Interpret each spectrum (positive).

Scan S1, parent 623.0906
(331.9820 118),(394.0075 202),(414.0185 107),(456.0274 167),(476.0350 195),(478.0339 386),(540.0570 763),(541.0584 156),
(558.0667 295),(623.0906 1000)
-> Tentative formulas, best first: C18H29N2O18P2+, score 0.10. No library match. tR 19.9 min.

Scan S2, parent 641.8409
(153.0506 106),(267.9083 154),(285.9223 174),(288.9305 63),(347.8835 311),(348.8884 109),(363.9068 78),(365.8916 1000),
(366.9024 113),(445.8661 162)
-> Likely inorganic or metal-containing ion. Estimated probability 0.80. tR 4.4 min.

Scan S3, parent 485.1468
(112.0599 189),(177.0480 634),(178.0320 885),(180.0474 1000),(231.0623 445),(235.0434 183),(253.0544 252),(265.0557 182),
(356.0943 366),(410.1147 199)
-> Losses from the precursor: C2H5NO2 to 410.1147. Tentative formulas, best first: C23H25N4O6S+, score 0.09. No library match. tR 9.3 min.

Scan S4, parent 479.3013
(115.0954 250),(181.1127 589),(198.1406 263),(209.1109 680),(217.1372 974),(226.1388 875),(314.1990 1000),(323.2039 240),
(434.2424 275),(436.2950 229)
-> Losses from the precursor: HNCO to 436.2950, C2H7N to 434.2424. Formula: undetermined. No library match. tR 8.9 min.

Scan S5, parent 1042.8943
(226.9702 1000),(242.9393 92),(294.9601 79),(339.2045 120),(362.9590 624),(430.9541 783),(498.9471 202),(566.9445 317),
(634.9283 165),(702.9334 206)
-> Ion formula probably C63H121NNaO8+. This ion alone may not settle the call. Some main peaks are unassigned, so the spectrum may be mixed. tR 20.3 min.

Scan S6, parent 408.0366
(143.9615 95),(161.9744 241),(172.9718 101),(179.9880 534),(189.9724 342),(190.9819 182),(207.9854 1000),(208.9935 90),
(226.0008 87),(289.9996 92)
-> Likely inorganic or metal-containing ion. Estimated probability 0.80. tR 3.9 min.

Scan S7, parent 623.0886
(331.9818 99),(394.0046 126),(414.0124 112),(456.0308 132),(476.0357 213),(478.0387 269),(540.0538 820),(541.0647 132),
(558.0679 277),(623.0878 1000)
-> Tentative formulas, best first: C18H29N2O18P2+, score 0.10. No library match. tR 20.5 min.

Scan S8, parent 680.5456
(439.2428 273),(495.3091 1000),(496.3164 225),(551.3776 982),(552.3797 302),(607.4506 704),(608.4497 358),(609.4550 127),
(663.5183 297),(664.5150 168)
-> Losses from the precursor: NH3 to 663.5183. Tentative formulas, best first: C47H70NO2+, score 0.11. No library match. tR 13.4 min.

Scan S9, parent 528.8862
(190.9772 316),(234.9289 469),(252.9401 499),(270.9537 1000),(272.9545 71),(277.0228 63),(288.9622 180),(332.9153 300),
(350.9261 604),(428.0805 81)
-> Likely inorganic or metal-containing ion. Estimated probability 0.80. tR 4.8 min.

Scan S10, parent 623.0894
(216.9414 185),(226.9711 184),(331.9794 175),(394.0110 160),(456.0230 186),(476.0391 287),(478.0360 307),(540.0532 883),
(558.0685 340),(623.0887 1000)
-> Tentative formulas, best first: C18H29N2O18P2+, score 0.10. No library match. tR 20.4 min.

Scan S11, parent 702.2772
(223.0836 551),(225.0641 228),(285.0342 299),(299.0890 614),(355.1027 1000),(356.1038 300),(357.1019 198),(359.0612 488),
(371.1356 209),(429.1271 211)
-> Likely siloxane background ion. A better scan would help confirm this. Estimated probability 0.81. tR 12.9 min.

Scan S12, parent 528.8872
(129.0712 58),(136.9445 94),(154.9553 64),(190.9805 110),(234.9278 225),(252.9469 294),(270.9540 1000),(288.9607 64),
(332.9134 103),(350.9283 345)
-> Likely inorganic or metal-containing ion. Estimated probability 0.80. tR 4.7 min.

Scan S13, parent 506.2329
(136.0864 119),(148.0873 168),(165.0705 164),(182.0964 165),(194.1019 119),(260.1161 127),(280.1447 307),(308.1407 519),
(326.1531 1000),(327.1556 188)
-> Tentative formulas, best first: C19H37N3NaO11+, score 0.09. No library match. tR 5.2 min.

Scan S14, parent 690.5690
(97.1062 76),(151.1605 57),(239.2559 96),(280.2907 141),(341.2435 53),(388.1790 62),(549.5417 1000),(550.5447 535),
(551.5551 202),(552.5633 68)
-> Tentative formulas, best first: C42H76NO6+, score 0.18. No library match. tR 10.7 min.

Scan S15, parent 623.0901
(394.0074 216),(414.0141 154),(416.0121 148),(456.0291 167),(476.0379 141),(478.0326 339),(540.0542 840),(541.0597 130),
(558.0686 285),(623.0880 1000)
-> Tentative formulas, best first: C18H29N2O18P2+, score 0.08. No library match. tR 11.5 min.

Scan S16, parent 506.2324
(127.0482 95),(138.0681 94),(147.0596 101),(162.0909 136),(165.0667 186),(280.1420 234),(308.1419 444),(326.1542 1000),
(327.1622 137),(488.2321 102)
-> Tentative formulas, best first: C25H36N3O6S+, score 0.30; C19H37N3NaO11+, score 0.17. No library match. tR 5.1 min.

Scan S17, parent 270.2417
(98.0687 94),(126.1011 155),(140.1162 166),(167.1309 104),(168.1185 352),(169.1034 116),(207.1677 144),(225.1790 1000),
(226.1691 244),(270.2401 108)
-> Ion formula probably C16H32NO2+. A better scan would help confirm this. Some main peaks are unassigned, so the spectrum may be mixed. tR 13.8 min.

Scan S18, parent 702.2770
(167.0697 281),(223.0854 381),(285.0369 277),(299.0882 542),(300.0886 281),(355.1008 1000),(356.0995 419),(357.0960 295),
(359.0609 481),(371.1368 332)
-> Likely siloxane background ion. A better scan would help confirm this. Estimated probability 0.56. tR 12.8 min.

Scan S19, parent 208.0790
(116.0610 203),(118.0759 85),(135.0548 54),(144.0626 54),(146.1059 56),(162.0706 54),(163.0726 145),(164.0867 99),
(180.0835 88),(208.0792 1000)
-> Losses from the precursor: CO to 180.0835, CH2O2 + H2O to 144.0626. Formula: undetermined. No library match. tR 14.4 min.

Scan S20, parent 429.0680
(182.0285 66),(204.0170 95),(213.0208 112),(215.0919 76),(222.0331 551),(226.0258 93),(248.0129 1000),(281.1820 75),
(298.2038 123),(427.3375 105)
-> Tentative formulas, best first: C18H13N4O9+, score 0.08. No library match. tR 13.6 min.

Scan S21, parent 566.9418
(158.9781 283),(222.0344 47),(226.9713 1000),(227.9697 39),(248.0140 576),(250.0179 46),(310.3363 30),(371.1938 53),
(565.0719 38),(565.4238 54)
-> Likely inorganic or metal-containing ion. Estimated probability 0.80. tR 14.1 min.

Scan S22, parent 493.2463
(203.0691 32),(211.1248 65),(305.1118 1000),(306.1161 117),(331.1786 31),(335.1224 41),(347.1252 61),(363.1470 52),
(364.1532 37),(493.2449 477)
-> Tentative formulas, best first: C27H33N4O5+, score 0.18. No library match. tR 1.3 min.

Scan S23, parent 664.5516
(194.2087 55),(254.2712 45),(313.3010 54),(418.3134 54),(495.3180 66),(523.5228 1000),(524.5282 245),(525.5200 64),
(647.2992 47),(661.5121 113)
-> Tentative formulas, best first: C40H74NO6+, score 0.37. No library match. tR 11.4 min.

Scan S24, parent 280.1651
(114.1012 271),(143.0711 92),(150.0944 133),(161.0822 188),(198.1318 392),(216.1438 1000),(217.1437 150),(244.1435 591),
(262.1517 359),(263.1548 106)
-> Ion formula probably C14H22N3O3+. Some main peaks are unassigned, so the spectrum may be mixed. tR 2.2 min.

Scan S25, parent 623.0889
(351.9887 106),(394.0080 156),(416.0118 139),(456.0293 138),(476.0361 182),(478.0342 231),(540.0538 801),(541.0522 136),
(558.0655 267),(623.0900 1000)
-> Tentative formulas, best first: C18H29N2O18P2+, score 0.19. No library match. tR 14.3 min.

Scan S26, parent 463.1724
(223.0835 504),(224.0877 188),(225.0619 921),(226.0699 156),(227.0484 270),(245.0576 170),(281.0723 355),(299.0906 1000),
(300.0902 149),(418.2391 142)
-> Likely metal adduct ion. Estimated probability 0.52. tR 11.7 min.

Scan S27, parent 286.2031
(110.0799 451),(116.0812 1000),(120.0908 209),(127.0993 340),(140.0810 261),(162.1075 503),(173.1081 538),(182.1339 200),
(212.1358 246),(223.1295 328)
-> Formula: undetermined. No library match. tR 8.3 min.

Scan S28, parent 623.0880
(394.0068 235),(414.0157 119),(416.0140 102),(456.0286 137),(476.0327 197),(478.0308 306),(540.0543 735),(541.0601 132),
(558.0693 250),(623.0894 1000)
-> Tentative formulas, best first: C18H29N2O18P2+, score 0.09. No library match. tR 20.5 min.

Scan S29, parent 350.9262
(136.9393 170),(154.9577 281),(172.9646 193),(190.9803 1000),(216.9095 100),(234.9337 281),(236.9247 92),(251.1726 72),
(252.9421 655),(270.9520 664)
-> Likely inorganic or metal-containing ion. Estimated probability 0.80. tR 5.1 min.

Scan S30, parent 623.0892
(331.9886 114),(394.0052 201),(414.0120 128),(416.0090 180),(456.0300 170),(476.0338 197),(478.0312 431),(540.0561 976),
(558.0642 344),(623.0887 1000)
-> Tentative formulas, best first: C18H29N2O18P2+, score 0.14. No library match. tR 20.0 min.

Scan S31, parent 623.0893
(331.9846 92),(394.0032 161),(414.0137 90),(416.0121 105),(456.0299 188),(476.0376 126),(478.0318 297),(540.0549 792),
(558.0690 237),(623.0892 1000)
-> Tentative formulas, best first: C18H29N2O18P2+, score 0.15. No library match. tR 12.0 min.

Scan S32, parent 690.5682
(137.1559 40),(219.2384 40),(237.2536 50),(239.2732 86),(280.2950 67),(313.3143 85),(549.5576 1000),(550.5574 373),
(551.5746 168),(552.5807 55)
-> Tentative formulas, best first: C42H76NO6+, score 0.31. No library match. tR 14.4 min.

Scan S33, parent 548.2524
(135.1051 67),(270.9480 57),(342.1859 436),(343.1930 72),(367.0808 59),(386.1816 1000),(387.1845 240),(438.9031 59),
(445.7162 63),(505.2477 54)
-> Tentative formulas, best first: C28H38NO10+, score 0.17. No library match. tR 15.8 min.

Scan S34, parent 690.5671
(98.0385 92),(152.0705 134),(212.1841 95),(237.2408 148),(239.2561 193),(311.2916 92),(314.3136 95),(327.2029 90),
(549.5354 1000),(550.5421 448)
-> Tentative formulas, best first: C42H76NO6+, score 0.39. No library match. tR 10.3 min.

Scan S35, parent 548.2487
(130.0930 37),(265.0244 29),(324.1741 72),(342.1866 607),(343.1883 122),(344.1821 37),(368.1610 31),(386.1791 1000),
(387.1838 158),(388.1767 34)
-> Tentative formulas, best first: C28H38NO10+, score 0.17. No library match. tR 15.9 min.

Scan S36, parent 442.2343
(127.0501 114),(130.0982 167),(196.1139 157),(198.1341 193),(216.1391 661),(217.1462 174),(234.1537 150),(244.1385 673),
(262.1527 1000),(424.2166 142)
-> Formula: undetermined. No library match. tR 2.4 min.

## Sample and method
Study organism: Colostethus panamansis
MS platform: maXis
Medium: R2A broth
Setting: ventral skin
Extract: ethyl acetate
Study: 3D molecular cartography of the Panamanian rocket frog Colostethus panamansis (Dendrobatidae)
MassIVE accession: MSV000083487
